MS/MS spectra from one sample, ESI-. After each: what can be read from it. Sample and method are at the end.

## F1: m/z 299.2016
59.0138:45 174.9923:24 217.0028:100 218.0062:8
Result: Ion C20H27O2-, likely [M-H]- of C20H28O2; structure open. Some main peaks are unassigned, so the spectrum may be mixed. The spectrum may be mixed. It comes off at 3.3 min. Energy setting: 30.

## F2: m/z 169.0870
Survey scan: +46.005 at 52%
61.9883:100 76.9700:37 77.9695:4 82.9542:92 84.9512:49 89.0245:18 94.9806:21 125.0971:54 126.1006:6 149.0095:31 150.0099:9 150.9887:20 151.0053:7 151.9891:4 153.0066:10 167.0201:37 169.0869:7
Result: Neutral losses: CO2 to 125.0971. Assigned ions: 125.0971 C8H13O-, 89.0245 C3H5O3-. Ion formula probably C9H13O3-. Some main peaks are unassigned, so the spectrum may be mixed. It comes off at 13.7 min. Energy setting: 30.

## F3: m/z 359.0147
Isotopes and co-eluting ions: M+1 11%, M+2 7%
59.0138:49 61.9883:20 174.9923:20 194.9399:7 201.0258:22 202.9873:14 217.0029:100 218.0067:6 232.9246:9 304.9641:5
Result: Small ions: 59.0138 C2H3O2-. It comes off at 4.8 min. Energy setting: 30.

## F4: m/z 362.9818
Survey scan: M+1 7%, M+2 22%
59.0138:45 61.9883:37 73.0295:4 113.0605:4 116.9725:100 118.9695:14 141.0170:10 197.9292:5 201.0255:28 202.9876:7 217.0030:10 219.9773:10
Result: Probably not a sample metabolite as such: salt cluster ion, C8H12O8ClNa4-. Estimated probability 0.83. It comes off at 13.2 min. Energy setting: 30.

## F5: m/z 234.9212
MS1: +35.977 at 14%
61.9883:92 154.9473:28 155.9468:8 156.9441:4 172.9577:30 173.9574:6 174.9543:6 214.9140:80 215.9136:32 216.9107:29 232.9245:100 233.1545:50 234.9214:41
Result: Reads as inorganic or metal-containing ion. Estimated probability 0.80. It comes off at 1.8 min. Energy setting: 30.

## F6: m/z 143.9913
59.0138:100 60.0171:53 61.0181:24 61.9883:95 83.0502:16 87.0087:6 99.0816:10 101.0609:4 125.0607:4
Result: Probably not a sample metabolite as such: salt cluster ion, C2H3NO5Na-. Estimated probability 0.97. It comes off at 13.7 min. Energy setting: 30.

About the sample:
Mass spectrometer: Thermo Q Exactive Orbitrap
Run type: pooled QC
This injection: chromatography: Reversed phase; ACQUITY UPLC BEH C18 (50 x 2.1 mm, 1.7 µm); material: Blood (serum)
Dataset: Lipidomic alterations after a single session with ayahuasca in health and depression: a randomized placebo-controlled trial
